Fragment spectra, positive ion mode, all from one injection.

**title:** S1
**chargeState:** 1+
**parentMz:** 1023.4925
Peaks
120.0806[2]
183.1497[2]
229.1546[2]
333.3733[2]
401.1697[2]
566.4772[2]
573.5756[2]
587.6599[2]
616.3085[2]
746.3498[2]
763.3732[10]
764.3743[2]
766.3889[2]
908.4655[2]
909.4464[10]
910.4508[3]
934.4781[7]
988.4519[3]
1005.4824[4] <C50H66N10NaO11+ (H2O lost)>
1006.4641[72] <C50H65N9NaO12+ (NH3 lost)>
1007.4661[21]
1023.4905[100] <C50H68N10NaO12+ precursor>
Result: C50H68N10NaO12+; most likely C50H68N10O12 as [M+Na]+. No structure assigned. Class: Carboxylic acids and derivatives. Another ion of the same compound would help confirm this. tR 209 s.

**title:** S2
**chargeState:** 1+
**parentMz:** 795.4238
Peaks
102.0548[3]
133.0607[5] <C4H9N2O3+>
187.1077[2]
197.1283[7] <C10H17N2O2+>
213.0871[8] <C9H13N2O4+>
215.1389[3]
225.1235[9] <C11H17N2O3+>
229.1544[3]
230.1134[100] <C9H16N3O4+>
231.1175[5]
243.1339[7] <C11H19N2O4+>
244.1289[2]
326.1704[5] <C15H24N3O5+>
329.1816[6]
354.1656[51]
355.1687[6]
421.2447[3]
439.2546[35]
440.2591[6]
467.2498[40]
468.2530[7]
Result: C36H59N8O12+; most likely C36H58N8O12 as [M+H]+. No structure assigned. tR 210 s.
Chance of each structure for C36H58N8O12 [M+H]+: CCC(C)C(NC(=O)C(CCC(=O)O)NC(=O)C(CC(C)C)NC(=O)C1CCC(=O)N1)C(=O)NC(C(=O)N1CCCC1C(=O)NC(CC(N)=O)C(=O)O)C(C)C (in silico) (8%); CCC(C)C(NC(=O)C1CCC(=O)N1)C(=O)NC(CCC(=O)O)C(=O)NC(C(=O)NC(C(=O)N1CCCC1C(=O)NC(CC(N)=O)C(=O)O)C(C)C)C(C)CC (in silico) (3%); something else (89%)

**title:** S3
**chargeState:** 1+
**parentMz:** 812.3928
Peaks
169.0969[10] <C8H13N2O2+>
205.0970[8] <C11H13N2O2+>
213.0867[11] <C9H13N2O4+>
228.1341[12] <C10H18N3O3+>
266.1132[12] <C12H16N3O4+>
283.1397[23]
284.1239[21]
302.1496[84] <C16H20N3O3+>
303.1530[7]
353.1452[6]
368.2286[7]
380.1561[8]
381.1400[17]
396.2238[32]
398.1667[100]
399.1699[9]
415.2336[9]
466.2294[15]
483.2556[22]
494.2240[20]
511.2505[79]
512.2542[11]
Result: C38H54N9O11+; most likely C38H53N9O11 as [M+H]+. No structure assigned. tR 211 s.

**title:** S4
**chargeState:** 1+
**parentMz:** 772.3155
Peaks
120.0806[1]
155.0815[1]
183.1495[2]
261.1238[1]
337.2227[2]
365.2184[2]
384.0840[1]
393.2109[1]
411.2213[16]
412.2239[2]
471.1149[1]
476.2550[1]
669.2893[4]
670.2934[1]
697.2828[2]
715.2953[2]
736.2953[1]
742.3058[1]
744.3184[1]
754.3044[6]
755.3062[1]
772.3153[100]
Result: Neutral losses: H2O to 754.3044, C2H5NO2 to 697.2828. Fragments with one fitting formula: 120.0806 C8H10N+. tR 212 s.

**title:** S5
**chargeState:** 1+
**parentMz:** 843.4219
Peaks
120.0805[1] <C8H10N+>
129.1022[1] <C6H13N2O+>
136.0754[1] <C8H10NO+>
176.9393[1]
211.1431[1]
229.1187[1]
229.1544[1] <C11H21N2O3+>
383.1902[1]
394.4170[1]
454.7200[1]
482.2917[1]
530.2581[9]
531.2631[2]
533.3203[1]
592.4125[1]
607.3045[1]
650.3493[1]
678.3452[1]
696.3541[10]
697.3578[2]
748.9338[1]
843.4214[100] <C38H60N8NaO12+ precursor>
Result: C38H60N8NaO12+; most likely C38H60N8O12 as [M+Na]+. No structure assigned. Another ion of the same compound would help confirm this. tR 215 s.

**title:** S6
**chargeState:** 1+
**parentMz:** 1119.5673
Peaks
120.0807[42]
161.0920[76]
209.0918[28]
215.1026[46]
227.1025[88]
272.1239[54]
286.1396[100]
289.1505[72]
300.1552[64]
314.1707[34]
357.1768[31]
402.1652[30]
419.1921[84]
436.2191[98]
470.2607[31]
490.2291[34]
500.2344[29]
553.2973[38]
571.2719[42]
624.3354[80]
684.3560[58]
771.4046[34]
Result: Fragments with one fitting formula: 161.0920 C6H13N2O3+, 120.0807 C8H10N+. tR 217 s.

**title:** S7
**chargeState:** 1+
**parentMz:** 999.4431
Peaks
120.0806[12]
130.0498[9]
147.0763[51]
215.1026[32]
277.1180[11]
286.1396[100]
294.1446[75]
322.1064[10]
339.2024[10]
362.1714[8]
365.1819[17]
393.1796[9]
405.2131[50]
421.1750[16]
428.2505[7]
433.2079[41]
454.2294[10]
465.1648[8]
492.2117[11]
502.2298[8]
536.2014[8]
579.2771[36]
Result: Fragments with one fitting formula: 147.0763 C5H11N2O3+, 130.0498 C5H8NO3+, 120.0806 C8H10N+. tR 218 s.

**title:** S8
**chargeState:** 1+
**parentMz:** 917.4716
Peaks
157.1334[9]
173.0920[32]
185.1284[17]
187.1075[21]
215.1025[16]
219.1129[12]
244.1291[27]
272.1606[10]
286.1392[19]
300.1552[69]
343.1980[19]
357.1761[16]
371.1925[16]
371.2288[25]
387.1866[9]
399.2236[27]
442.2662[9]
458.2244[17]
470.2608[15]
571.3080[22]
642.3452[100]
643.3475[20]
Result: Fragments with one fitting formula: 173.0920 C7H13N2O3+. tR 218 s.

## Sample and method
Sample origin: Streptomyces sp.
Mass spectrometer: Q Exactive
Study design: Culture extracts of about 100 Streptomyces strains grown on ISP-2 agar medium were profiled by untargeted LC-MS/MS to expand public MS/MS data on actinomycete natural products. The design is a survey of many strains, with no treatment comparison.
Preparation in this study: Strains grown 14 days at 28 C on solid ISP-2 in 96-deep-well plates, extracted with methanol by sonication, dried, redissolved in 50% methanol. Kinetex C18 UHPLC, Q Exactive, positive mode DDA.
Medium: ISP-2 agar
Method: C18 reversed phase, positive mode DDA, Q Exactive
Material: culture extract
Extract: methanol
Time: 14 days
Project: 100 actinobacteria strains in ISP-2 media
